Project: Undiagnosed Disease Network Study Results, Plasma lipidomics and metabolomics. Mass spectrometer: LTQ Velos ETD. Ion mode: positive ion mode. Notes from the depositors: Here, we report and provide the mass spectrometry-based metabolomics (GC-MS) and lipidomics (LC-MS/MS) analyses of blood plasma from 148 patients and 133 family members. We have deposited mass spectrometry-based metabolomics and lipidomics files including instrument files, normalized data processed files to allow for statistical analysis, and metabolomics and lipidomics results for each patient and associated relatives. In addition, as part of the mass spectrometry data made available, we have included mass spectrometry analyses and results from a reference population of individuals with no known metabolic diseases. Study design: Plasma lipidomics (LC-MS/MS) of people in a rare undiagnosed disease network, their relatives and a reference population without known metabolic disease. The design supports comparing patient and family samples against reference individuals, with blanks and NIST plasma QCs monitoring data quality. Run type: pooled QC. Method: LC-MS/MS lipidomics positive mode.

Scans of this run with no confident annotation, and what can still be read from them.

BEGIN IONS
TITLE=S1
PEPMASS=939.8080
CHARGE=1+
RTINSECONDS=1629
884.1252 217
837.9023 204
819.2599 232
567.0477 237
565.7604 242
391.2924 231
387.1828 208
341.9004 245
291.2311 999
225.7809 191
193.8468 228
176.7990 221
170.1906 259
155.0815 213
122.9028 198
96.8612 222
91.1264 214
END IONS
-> The ion is C59H107N2O6+. This ion alone may not settle the call.

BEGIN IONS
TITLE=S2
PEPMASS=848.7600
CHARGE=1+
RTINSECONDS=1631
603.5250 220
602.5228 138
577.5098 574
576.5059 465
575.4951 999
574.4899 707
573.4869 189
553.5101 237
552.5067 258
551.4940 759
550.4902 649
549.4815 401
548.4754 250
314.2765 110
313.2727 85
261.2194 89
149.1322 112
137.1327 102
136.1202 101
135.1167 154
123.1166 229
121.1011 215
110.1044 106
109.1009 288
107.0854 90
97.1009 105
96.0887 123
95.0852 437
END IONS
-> The ion is C53H100NO6+. What was isolated is the M+2 isotope of that ion.

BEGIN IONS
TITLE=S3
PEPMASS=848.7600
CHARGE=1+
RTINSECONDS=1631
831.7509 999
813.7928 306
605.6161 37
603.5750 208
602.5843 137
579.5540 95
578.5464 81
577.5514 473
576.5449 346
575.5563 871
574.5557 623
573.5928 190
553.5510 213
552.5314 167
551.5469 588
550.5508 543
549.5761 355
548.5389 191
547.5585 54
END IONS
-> Best ion formula, uncertain: C53H100NO6+. What was isolated is the M+2 isotope of that ion.

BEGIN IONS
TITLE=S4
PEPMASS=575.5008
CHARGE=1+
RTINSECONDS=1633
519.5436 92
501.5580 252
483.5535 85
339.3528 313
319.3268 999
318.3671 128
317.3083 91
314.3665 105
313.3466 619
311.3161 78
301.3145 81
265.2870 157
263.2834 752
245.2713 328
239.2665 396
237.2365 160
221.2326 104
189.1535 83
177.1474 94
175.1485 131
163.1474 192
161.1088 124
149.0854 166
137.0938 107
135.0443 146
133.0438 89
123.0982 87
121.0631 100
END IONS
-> The ion is C37H67O4+. A better scan would help confirm this. Much of the strong signal is not assigned to this ion.

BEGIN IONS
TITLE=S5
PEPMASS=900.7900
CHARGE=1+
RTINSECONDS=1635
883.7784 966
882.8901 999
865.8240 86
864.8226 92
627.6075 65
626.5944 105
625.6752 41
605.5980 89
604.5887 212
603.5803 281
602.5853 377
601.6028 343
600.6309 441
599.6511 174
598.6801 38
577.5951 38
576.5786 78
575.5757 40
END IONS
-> Best ion formula, uncertain: C57H104NO6+. What was isolated is the M+2 isotope of that ion.

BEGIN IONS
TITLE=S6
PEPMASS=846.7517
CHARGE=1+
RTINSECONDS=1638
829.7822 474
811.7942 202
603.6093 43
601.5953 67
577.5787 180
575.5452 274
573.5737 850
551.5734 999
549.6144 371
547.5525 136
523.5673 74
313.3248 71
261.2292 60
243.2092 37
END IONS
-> Best ion formula, uncertain: C53H100NO6+. A better scan would help confirm this.

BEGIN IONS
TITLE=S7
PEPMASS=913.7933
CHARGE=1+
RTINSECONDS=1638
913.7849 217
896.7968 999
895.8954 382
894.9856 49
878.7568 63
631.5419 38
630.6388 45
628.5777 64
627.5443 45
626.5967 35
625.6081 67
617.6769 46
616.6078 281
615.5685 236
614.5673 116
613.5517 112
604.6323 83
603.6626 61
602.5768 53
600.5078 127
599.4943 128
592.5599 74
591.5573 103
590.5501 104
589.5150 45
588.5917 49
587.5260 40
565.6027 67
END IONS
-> The ion is C57H105N2O6+. This ion alone may not settle the call.

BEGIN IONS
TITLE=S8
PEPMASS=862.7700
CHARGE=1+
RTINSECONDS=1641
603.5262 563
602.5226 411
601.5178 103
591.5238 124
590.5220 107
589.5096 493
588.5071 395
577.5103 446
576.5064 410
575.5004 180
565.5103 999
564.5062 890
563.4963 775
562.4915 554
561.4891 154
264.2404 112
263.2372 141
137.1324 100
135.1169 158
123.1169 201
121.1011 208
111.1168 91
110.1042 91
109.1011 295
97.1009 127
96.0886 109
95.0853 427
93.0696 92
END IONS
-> Low-mass fragments fit 137.1324 C10H17+, 135.1169 C10H15+, 123.1169 C9H15+, 121.1011 C9H13+, 111.1168 C8H15+, 109.1011 C8H13+, 97.1009 C7H13+, 95.0853 C7H11+, 93.0696 C7H9+.

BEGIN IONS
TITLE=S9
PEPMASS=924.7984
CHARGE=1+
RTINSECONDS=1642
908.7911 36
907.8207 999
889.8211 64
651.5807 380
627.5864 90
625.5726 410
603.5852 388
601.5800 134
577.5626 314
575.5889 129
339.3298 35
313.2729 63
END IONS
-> Best ion formula, uncertain: C59H106NO6+. A better scan would help confirm this.

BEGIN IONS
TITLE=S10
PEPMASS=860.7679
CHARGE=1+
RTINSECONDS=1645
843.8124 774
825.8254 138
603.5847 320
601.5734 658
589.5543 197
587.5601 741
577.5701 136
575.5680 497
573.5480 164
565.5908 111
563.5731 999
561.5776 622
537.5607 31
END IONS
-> Best ion formula, uncertain: C54H102NO6+.

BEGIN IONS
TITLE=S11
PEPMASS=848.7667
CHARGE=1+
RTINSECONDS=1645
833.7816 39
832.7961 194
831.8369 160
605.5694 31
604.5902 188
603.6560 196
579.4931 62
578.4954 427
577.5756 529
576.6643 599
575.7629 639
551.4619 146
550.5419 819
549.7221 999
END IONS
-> The ion is C53H102NO6+. A better scan would help confirm this.

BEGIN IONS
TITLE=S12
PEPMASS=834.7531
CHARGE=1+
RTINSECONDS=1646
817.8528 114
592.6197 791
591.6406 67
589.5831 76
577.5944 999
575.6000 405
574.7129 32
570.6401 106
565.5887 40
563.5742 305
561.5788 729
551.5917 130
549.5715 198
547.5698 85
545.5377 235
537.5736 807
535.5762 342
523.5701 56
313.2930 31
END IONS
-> Best ion formula, uncertain: C52H100NO6+. A better scan would help confirm this.

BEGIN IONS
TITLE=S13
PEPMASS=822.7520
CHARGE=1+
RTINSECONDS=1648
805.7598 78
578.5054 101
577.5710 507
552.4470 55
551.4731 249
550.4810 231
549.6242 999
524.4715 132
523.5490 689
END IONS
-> The ion is C51H100NO6+. A better scan would help confirm this.

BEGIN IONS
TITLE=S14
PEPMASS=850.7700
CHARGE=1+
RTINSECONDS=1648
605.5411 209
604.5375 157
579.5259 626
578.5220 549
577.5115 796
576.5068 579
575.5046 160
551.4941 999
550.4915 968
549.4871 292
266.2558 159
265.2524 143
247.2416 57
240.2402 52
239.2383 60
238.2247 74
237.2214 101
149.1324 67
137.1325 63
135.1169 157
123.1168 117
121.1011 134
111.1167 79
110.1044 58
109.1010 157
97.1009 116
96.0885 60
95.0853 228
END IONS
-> Low-mass fragments fit 149.1324 C11H17+, 137.1325 C10H17+, 135.1169 C10H15+, 123.1168 C9H15+, 121.1011 C9H13+, 111.1167 C8H15+, 109.1010 C8H13+, 97.1009 C7H13+, 95.0853 C7H11+.

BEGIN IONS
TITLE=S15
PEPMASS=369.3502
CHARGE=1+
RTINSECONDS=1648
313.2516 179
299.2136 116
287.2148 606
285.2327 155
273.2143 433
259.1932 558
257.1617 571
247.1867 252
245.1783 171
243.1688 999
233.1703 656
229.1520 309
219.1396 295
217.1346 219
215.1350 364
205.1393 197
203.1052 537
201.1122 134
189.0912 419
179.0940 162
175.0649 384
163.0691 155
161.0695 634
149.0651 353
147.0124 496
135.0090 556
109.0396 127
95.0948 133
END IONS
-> The ion is C27H45+. A better scan would help confirm this. Much of the strong signal is not assigned to this ion.

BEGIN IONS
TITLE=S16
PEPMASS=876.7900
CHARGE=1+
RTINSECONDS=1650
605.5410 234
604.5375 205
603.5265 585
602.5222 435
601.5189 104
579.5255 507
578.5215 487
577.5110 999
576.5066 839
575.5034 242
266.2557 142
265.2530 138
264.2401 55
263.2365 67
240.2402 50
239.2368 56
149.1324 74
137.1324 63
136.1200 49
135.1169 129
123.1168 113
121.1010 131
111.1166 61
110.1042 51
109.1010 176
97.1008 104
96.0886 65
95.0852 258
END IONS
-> Best ion formula, uncertain: C55H104NO6+. What was isolated is the M+2 isotope of that ion.

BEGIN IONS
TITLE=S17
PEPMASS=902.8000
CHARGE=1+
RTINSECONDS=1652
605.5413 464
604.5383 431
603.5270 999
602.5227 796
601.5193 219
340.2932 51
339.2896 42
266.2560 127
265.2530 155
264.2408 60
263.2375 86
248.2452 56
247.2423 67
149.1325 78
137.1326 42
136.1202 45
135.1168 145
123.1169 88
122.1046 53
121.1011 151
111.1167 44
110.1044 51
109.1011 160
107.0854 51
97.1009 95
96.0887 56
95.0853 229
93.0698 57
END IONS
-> Low-mass fragments fit 149.1325 C11H17+, 135.1168 C10H15+, 123.1169 C9H15+, 121.1011 C9H13+, 109.1011 C8H13+, 107.0854 C8H11+, 97.1009 C7H13+, 95.0853 C7H11+, 93.0698 C7H9+.

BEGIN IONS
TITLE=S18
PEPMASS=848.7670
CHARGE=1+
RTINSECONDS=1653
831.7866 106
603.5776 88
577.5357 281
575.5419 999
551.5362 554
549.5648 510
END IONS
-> The ion is C53H102NO6+. A better scan would help confirm this.

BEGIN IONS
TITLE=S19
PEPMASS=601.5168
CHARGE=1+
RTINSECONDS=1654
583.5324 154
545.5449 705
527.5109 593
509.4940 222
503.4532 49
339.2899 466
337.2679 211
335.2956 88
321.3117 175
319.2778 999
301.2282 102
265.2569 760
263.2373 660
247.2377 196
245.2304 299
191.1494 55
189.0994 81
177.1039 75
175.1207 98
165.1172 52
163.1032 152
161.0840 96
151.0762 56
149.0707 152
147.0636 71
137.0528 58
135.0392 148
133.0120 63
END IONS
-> Best ion formula, uncertain: C39H69O4+. Much of the strong signal is not assigned to this ion.
